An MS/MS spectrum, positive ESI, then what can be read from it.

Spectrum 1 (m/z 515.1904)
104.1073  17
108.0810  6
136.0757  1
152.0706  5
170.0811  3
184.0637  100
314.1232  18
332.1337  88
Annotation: Low-mass fragments fit 108.0810 C7H10N+, 104.1073 C5H14NO+. RT 113 s.

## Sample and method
Organism: Gleditsia triacanthos
Acquired on: Orbitrap Fusion
This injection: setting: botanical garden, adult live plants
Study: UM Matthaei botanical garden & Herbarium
